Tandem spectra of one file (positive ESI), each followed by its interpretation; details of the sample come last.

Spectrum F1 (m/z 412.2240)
116.071 [10] <C5H10NO2+>, 120.081 [100], 121.084 [4], 254.103 [5], 265.155 [14] <C14H21N2O3+>, 267.150 [66] <C17H19N2O+>, 268.153 [8], 295.145 [7] <C18H19N2O2+>
Result: [M+H]+ of C23H29N3O4; probably Phe-Phe-Val, CC(C)C(NC(=O)C(Cc1ccccc1)NC(=O)C(N)Cc1ccccc1)C(=O)O or a near isomer. Estimated probability 0.72. Elutes at 199 s.
Candidates for C23H29N3O4 [M+H]+, with the chance of each: Phe-Phe-Val, CC(C)C(NC(=O)C(Cc1ccccc1)NC(=O)C(N)Cc1ccccc1)C(=O)O (0.72); something else (0.28)

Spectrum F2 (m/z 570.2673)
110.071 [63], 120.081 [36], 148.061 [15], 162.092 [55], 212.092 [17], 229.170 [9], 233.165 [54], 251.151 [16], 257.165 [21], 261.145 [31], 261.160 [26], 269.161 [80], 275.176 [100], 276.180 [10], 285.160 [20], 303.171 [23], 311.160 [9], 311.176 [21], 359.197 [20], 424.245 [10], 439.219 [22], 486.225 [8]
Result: Small ions: 148.061 C5H10NO4+, 110.071 C5H8N3+. No confident formula. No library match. Elutes at 200 s.

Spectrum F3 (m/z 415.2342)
120.081 [16], 125.071 [20] <C6H9N2O+>, 140.071 [21] <C7H10NO2+>, 159.092 [24] <C10H11N2+>, 183.113 [12] <C9H15N2O2+>, 183.149 [88] <C10H19N2O+>, 186.076 [13] <C8H12NO4+>, 188.071 [100] <C11H10NO2+>, 205.098 [44] <C11H13N2O2+>, 211.144 [43] <C11H19N2O2+>, 228.124 [19] <C11H18NO4+>, 229.155 [21] <C11H21N2O3+>, 238.108 [43] <C12H16NO4+>, 256.118 [25], 256.145 [30] <C15H18N3O+>, 266.103 [22], 278.139 [23] <C15H20NO4+>, 284.114 [31], 284.139 [31] <C16H18N3O2+>, 301.155 [16] <C17H21N2O3+>, 318.182 [26] <C17H24N3O3+ (C5H7NO lost)>, 325.176 [16]
Result: [M+H]+ of C22H30N4O4; a weak lead is CC(C)CC(NC(=O)C1CCCN1)C(=O)NC(Cc1c[nH]c2ccccc12)C(=O)O or something close to it. Estimated probability 0.51. Elutes at 198 s.

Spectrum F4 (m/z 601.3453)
194.118 [14] <C11H16NO2+>, 211.144 [10] <C11H19N2O2+>, 212.128 [10] <C11H18NO3+>, 229.155 [42] <C11H21N2O3+>, 230.139 [31] <C11H20NO4+>, 232.118 [11] <C10H18NO5+>, 248.150 [13] <C11H22NO5+>, 261.160 [57] <C15H21N2O2+>, 289.155 [38] <C16H21N2O3+>, 291.171 [85] <C16H23N2O3+>, 309.181 [73] <C16H25N2O4+>, 319.166 [33] <C17H23N2O4+>, 326.208 [62] <C16H28N3O4+>, 327.192 [11] <C16H27N2O5+>, 337.176 [32] <C17H25N2O5+>, 452.240 [9] <C22H34N3O7+>, 517.303 [100], 518.306 [21], 547.313 [88] <C28H43N4O7+ (3 H2O lost)>, 548.317 [18], 565.324 [42] <C28H45N4O8+ (2 H2O lost)>, 566.328 [10]
Result: Ion C28H49N4O10+, likely [M+H]+ of C28H48N4O10; structure open. Estimated probability 0.72. Elutes at 198 s.

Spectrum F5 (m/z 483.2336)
115.039 [8] <C5H7O3+>, 136.076 [28] <C8H10NO+>, 182.118 [5] <C10H16NO2+>, 189.076 [100] <C8H13O5+>, 232.097 [33] <C13H14NO3+>, 256.155 [10] <C13H22NO4+>, 260.092 [31] <C14H14NO4+>, 306.134 [51] <C16H20NO5+>, 307.137 [5], 324.144 [7] <C16H22NO6+>, 345.181 [8] <C19H25N2O4+>, 391.188 [4] <C20H27N2O6+ (C3H8O3 lost)>
Result: Ion C23H35N2O9+, likely [M+H]+ of C23H34N2O9; structure open. Estimated probability 0.86. Elutes at 197 s.

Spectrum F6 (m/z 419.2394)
115.039 [5] <C5H7O3+>, 168.102 [14] <C9H14NO2+>, 182.118 [8] <C10H16NO2+>, 189.076 [100] <C8H13O5+>, 190.079 [5], 242.139 [36] <C12H20NO4+>, 256.155 [16] <C13H22NO4+>, 260.150 [6] <C12H22NO5+>, 281.186 [4] <C15H25N2O3+>, 288.145 [7] <C13H22NO6+>, 302.160 [4] <C14H24NO6+>, 327.192 [6] <C16H27N2O5+ (C3H8O3 lost)>
Result: Ion formula probably C19H35N2O8+. Estimated probability 0.65. Elutes at 199 s.

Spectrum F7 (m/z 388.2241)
104.053 [6], 116.071 [6] <C5H10NO2+>, 120.081 [40], 132.081 [40] <C9H10N+>, 134.097 [5] <C9H12N+>, 150.059 [9], 166.087 [5] <C9H12NO2+>, 188.071 [6] <C11H10NO2+>, 201.139 [100] <C13H17N2+>, 202.142 [9], 210.076 [7] <C10H12NO4+>, 212.092 [23] <C10H14NO4+>, 229.119 [7] <C10H17N2O4+>, 229.134 [53] <C14H17N2O+>, 230.138 [5], 257.129 [60] <C15H17N2O2+>, 258.132 [6], 291.171 [58] <C16H23N2O3+ (C5H7NO lost)>, 292.174 [7], 295.129 [6], 343.130 [7], 388.224 [21] <C21H30N3O4+ precursor>
Result: Ion C21H30N3O4+, likely [M+H]+ of C21H29N3O4; structure open. Class: Carboxylic acids and derivatives. Estimated probability 0.85. Elutes at 200 s.

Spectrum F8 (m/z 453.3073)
167.154 [31] <C10H19N2+>, 195.149 [37] <C11H19N2O+>, 223.144 [100] <C12H19N2O2+>, 224.148 [8], 336.229 [12] <C18H30N3O3+>
Result: Ion C23H41N4O5+, likely [M+H]+ of C23H40N4O5; structure open. Estimated probability 0.73. Elutes at 199 s.

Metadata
Organism: Methylibium sp. YR605
Instrument: Q Exactive
Strain: Methylibium sp. YR605
Medium: R2A
Extract: methanol-water (1:1)
Material: culture supernatant
Method: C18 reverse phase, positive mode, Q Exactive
Study: Populus trees 153 microbial isolates
